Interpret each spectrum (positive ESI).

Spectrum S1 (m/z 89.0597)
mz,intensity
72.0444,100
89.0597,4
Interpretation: Tentative composition C4H9O2+. Possibly formed in the source. Much of the strong signal is not assigned to this ion. It comes off at 268 s.

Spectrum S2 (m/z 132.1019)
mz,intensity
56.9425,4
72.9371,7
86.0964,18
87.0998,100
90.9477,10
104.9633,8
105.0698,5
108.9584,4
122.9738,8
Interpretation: Composition C6H14NO2+; not identified further. Much of the strong signal is not assigned to this ion. It comes off at 277 s.

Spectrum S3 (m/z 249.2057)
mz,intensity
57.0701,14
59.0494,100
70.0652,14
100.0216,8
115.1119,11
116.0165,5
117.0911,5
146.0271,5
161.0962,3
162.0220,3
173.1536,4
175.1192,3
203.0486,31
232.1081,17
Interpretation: By mass alone: 117.0911 C6H13O2+, 115.1119 C7H15O+, 70.0652 C4H8N+, 59.0494 C3H7O+, 57.0701 C4H9+. No formula scored well. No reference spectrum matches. It comes off at 283 s.

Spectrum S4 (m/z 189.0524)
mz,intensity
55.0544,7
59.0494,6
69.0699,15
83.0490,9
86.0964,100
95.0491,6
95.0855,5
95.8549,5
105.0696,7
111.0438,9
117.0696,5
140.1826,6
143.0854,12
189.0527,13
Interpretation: By mass alone: 117.0696 C9H9+, 111.0438 C6H7O2+, 105.0696 C8H9+, 95.0491 C6H7O+, 83.0490 C5H7O+, 69.0699 C5H9+, 59.0494 C3H7O+, 55.0544 C4H7+. No formula scored well. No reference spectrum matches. It comes off at 314 s.

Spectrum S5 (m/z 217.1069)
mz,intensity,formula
55.0545,7,C4H7+ loss of C6H10O5
80.9478,3,
83.0491,16,C5H7O+ loss of C5H10O4
89.0597,10,C4H9O2+ loss of C6H8O3
101.0597,13,C5H9O2+ loss of C5H8O3
111.0440,48,C6H7O2+ loss of C4H10O3
127.0754,4,C7H11O2+ loss of C3H6O3
129.0546,20,C6H9O3+ loss of C4H8O2
155.0703,75,C8H11O3+ loss of C2H6O2
173.0809,80,C8H13O4+ loss of C2H4O
188.9246,4,
199.0969,8,C10H15O4+ loss of H2O
202.9635,3,
217.1063,100,C10H17O5+ (precursor)
Interpretation: [M+H]+ of C10H16O5; a weak lead is Lactone G (AA-DEG), O=C1CCCCC(=O)OCCOCCO1 or something close to it. It comes off at 315 s.
Chance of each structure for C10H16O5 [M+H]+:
- Lactone G (AA-DEG), O=C1CCCCC(=O)OCCOCCO1, p=0.40
- none of these, p=0.60

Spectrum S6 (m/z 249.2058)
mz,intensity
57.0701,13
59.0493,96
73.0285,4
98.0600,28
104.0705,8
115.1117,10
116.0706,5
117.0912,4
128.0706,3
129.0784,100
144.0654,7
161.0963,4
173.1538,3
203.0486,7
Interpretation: Ion C13H29O4+, likely [M+H]+ of C13H28O4; structure open. Much of the strong signal is not assigned to this ion. It comes off at 317 s.

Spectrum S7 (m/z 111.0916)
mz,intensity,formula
55.0180,1,
55.0544,2,C4H7+ loss of C2H4N2
67.0543,1,C5H7+ loss of CH4N2
69.0448,2,C3H5N2+ loss of C3H6
69.0699,6,C5H9+ loss of CH2N2
70.0289,2,
70.0652,13,C4H8N+ loss of C2H3N
83.0490,2,
83.0602,4,C4H7N2+ loss of C2H4
93.0335,1,
93.0447,1,
93.0698,2,
94.0286,1,
111.0917,100,C6H11N2+ (precursor)
Interpretation: Composition C6H11N2+; not identified further. A better scan would help confirm this. It comes off at 318 s.

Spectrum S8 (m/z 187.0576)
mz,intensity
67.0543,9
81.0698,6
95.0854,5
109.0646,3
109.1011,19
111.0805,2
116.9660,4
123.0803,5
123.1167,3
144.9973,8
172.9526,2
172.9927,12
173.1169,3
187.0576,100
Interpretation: Tentative composition C6H12NaO5+. The call may need more than this one scan. It comes off at 318 s.

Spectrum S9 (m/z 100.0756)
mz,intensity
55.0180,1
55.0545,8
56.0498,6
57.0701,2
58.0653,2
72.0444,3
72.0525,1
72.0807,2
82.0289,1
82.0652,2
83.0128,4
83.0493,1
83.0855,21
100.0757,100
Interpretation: Composition C5H10NO+; not identified further. It comes off at 326 s.

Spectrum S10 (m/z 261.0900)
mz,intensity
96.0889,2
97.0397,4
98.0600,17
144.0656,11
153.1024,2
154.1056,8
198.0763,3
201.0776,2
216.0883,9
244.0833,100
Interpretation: Composition C10H17N2O4S+; not identified further. A better scan would help confirm this. Much of the strong signal is not assigned to this ion. It comes off at 335 s.

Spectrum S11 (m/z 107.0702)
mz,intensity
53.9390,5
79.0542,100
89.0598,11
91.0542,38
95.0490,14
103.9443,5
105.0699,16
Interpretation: Ion C4H11O3+, likely [M+H]+ of C4H10O3; structure open. Much of the strong signal is not assigned to this ion. It comes off at 348 s.

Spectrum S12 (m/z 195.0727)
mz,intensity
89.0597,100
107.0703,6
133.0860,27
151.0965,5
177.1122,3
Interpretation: By mass alone: 89.0597 C4H9O2+. Commonly read as 89.0597 (polyethylene glycol unit), though other structures fit. No formula scored well. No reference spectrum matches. It comes off at 361 s.

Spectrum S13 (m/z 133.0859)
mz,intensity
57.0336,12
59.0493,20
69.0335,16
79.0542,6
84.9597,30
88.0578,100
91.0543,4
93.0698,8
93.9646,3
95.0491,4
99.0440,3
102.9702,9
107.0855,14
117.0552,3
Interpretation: Composition C6H13O3+; not identified further. Possibly formed in the source. Much of the strong signal is not assigned to this ion. It comes off at 363 s.

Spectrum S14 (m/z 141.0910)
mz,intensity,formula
67.0544,24,C5H7+ loss of C3H6O2
71.0492,31,C4H7O+ loss of C4H6O
81.0699,31,C6H9+ loss of C2H4O2
85.0761,18,
95.0493,42,C6H7O+ loss of C2H6O
95.0855,100,C7H11+ loss of CH2O2
97.0648,21,C6H9O+ loss of C2H4O
98.0714,14,
99.0440,19,C5H7O2+ loss of C3H6
99.0804,20,C6H11O+ loss of C2H2O
112.0869,35,
113.0956,10,C7H13O+ loss of CO
123.0806,19,C8H11O+ loss of H2O
141.0910,23,C8H13O2+ (precursor)
Interpretation: Ion C8H13O2+, likely [M+H]+ of C8H12O2; structure open. It comes off at 368 s.

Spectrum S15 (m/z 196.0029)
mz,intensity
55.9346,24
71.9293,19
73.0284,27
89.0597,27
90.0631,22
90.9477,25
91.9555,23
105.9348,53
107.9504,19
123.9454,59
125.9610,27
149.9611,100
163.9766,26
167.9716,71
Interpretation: Likely inorganic or metal-containing ion. It comes off at 391 s.

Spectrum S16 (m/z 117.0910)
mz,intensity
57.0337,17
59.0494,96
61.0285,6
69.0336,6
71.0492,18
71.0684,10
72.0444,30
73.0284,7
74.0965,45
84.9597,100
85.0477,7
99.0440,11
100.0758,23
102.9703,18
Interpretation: Composition C6H13O2+; not identified further. Much of the strong signal is not assigned to this ion. It comes off at 398 s.

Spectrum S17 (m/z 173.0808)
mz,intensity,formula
55.0545,8,C4H7+ loss of C4H6O4
83.0491,16,C5H7O+ loss of C3H6O3
85.0648,12,C5H9O+ loss of C3H4O3
95.0855,16,C7H11+ loss of CH2O4
96.9627,17,
101.0597,15,C5H9O2+ loss of C3H4O2
111.0441,24,C6H7O2+ loss of C2H6O2
113.0596,21,C6H9O2+ loss of C2H4O2
127.0754,24,C7H11O2+ loss of CH2O2
129.0546,16,C6H9O3+ loss of C2H4O
130.9819,11,
155.0703,31,C8H11O3+ loss of H2O
159.0132,53,
173.0797,100,C8H13O4+ (precursor)
Interpretation: Composition C8H13O4+; not identified further. Possibly formed in the source. It comes off at 409 s.

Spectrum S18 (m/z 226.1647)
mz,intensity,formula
59.0494,61,C3H7O+ loss of C6H17NO4
89.0597,50,C4H9O2+ loss of C5H15NO3
91.0542,3,
103.0754,100,C5H11O2+ loss of C4H13NO3
121.0860,4,C5H13O3+ loss of C4H11NO2
133.0860,33,C6H13O3+ loss of C3H11NO2
147.1016,14,C7H15O3+ loss of C2H9NO2
165.1122,4,C7H17O4+ loss of C2H7NO
177.1120,5,C8H17O4+ loss of CH7NO
209.1384,80,C9H21O5+ loss of NH3
Interpretation: Tentatively COCCOCCOCCOCCO (C9H20O5, [M+NH4]+). It comes off at 410 s.
Chance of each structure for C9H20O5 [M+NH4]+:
- COCCOCCOCCOCCO, p=0.69
- none of these, p=0.31

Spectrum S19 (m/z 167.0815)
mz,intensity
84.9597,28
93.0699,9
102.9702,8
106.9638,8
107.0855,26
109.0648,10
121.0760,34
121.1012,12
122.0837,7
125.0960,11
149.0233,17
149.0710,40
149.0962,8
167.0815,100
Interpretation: Ion C8H11N2O2+, likely [M+H]+ of C8H10N2O2; structure open. It comes off at 424 s.

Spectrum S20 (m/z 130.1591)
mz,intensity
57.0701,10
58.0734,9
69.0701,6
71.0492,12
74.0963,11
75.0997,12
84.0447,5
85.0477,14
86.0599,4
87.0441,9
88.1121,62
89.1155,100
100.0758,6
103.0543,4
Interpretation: Composition C8H20N+; not identified further. Much of the strong signal is not assigned to this ion. It comes off at 429 s.

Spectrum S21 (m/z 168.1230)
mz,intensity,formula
79.0544,2,
89.0597,100,C4H9O2+ loss of C2H9NO2
107.0703,3,
107.0856,4,
108.0890,6,
110.0601,3,
122.0969,4,
122.1046,3,
126.0547,2,
133.0862,9,C6H13O3+ loss of H2O + NH3
140.0708,3,
150.0552,3,
150.0918,3,
151.0965,56,C6H15O4+ loss of NH3
Interpretation: Tentatively Triethylene glycol, OCCOCCOCCO (C6H14O4, [M+NH4]+). Likely class: Organooxygen compounds. A better scan would help confirm this. It comes off at 444 s.
Chance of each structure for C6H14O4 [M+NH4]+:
- Triethylene glycol, OCCOCCOCCO, p=0.68
- none of these, p=0.32

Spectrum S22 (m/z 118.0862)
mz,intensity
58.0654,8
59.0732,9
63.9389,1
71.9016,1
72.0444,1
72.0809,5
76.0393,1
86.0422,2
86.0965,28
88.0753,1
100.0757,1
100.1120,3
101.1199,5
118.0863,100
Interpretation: Composition C5H12NO2+; not identified further. It comes off at 446 s.

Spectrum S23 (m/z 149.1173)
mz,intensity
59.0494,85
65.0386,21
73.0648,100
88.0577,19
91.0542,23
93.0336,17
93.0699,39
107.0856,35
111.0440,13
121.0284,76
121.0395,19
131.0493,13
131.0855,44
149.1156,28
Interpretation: Ion C7H17O3+, likely [M+H]+ of C7H16O3; structure open. It comes off at 449 s.

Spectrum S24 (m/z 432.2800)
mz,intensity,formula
87.0441,6,C4H7O2+
89.0597,100,C4H9O2+ from *CCOCCO
90.0631,28,
107.0703,3,
133.0860,68,C6H13O3+ from *CCOCCOCCO
134.0892,31,
177.1122,19,C8H17O4+ from *CCOCCOCCOCCO
178.1155,14,
221.1385,3,
222.1414,3,
284.1783,3,
328.2043,3,
372.2308,4,
416.2571,44,
Interpretation: [M+NH4]+ of C18H38O10, probably Nonaethylene glycol, OCCOCCOCCOCCOCCOCCOCCOCCOCCO. Likely class: Organooxygen compounds. It comes off at 451 s.
Chance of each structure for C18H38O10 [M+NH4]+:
- Nonaethylene glycol, OCCOCCOCCOCCOCCOCCOCCOCCOCCO, p=0.87
- none of these, p=0.13

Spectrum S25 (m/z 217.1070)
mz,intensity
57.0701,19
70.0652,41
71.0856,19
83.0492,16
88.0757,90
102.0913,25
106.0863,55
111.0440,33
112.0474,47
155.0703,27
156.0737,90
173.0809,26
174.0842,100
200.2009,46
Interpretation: By mass alone: 173.0809 C8H13O4+, 155.0703 C8H11O3+, 111.0440 C6H7O2+, 106.0863 C4H12NO2+, 88.0757 C4H10NO+, 83.0492 C5H7O+, 71.0856 C5H11+, 70.0652 C4H8N+, 57.0701 C4H9+. Commonly read as 70.0652 (proline immonium), though other structures fit. No formula scored well. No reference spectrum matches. It comes off at 455 s.

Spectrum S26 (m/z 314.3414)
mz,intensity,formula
57.0701,3,C4H9+
71.0856,2,C5H11+
72.0808,11,C4H10N+
85.1012,1,C6H13+
88.0757,1,C4H10NO+
90.0914,11,C4H12NO+
270.3155,1,C18H40N+ loss of C2H4O
314.3415,100,C20H44NO+ (precursor)
Interpretation: [M]+ of C20H44NO; probably hexadecyl-(2-hydroxyethyl)-dimethylazanium, CCCCCCCCCCCCCCCC[N+](C)(C)CCO or a near isomer. Likely class: Organonitrogen compounds. It comes off at 460 s.
Chance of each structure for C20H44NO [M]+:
- hexadecyl-(2-hydroxyethyl)-dimethylazanium, CCCCCCCCCCCCCCCC[N+](C)(C)CCO, p=0.74
- none of these, p=0.26

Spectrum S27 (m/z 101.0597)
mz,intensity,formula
54.8969,1,
55.0545,23,C4H7+ loss of CH2O2
57.0337,3,C3H5O+ loss of C2H4O
57.0701,3,C4H9+ loss of CO2
59.0494,21,C3H7O+ loss of C2H2O
68.9972,21,
69.0336,3,C4H5O+ loss of CH4O
83.0491,13,C5H7O+ loss of H2O
101.0597,100,C5H9O2+ (precursor)
Interpretation: Ion C5H9O2+, likely [M+H]+ of C5H8O2; structure open. It comes off at 461 s.
Chance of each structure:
- 5-valerolactone, O=C1CCCCO1 as [M+H]+, p=0.34
- 4-Hydroxyisovaleric acid, CC(CO)CC(=O)O as [M+H-H2O]+, p=0.04
- Gamma-Valerolactone, CC1CCC(=O)O1 as [M+H]+, p=0.03
- none of these, p=0.59

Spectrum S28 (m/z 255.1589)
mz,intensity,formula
57.0701,10,C4H9+ loss of C10H14O4
95.0855,10,C7H11+ loss of C7H12O4
98.9841,19,
107.0855,7,C8H11+ loss of C6H12O4
109.1012,21,C8H13+ loss of C6H10O4
137.0961,8,C9H13O+ loss of C5H10O3
139.0753,12,C8H11O2+ loss of C6H12O2
149.1324,9,C11H17+ loss of C3H6O4
151.1481,8,C11H19+ loss of C3H4O4
167.1430,7,C11H19O+ loss of C3H4O3
191.1794,7,
195.1379,100,C12H19O2+ loss of C2H4O2
237.1847,19,
255.1587,20,C14H23O4+ (precursor)
Interpretation: Ion C14H23O4+, likely [M+H]+ of C14H22O4; structure open. It comes off at 468 s.

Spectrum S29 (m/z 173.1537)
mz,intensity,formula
57.0701,26,C4H9+ loss of C6H12O2
58.0734,21,
59.0493,100,C3H7O+ loss of C7H14O
60.0527,53,
69.0700,5,C5H9+ loss of C5H12O2
113.9636,7,
114.0551,3,
114.0914,3,
117.0910,4,
131.9742,5,
139.0752,4,
156.1749,4,
157.0861,3,
160.0129,3,
Interpretation: Ion C10H21O2+, likely [M+H]+ of C10H20O2; structure open. It comes off at 479 s.
Chance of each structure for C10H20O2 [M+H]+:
- Heptanal propyleneglycol acetal, CCCCCCC1OCC(C)O1, p=0.32
- none of these, p=0.68

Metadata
MS platform: Q Exactive HF
Preparation in this study: Reverse phase Acquity HSS T3 column (2.1 x 150 mm, 1.8 um); A water with 0.1% formic acid, B methanol; Q Exactive HF, data dependent MS/MS, positive mode.
Sample metadata: method: reverse phase, positive mode, data dependent acquisition, Q Exactive HF; run type: pooled QC
Data set: Komagataella phaffii metabolites RP MeOH
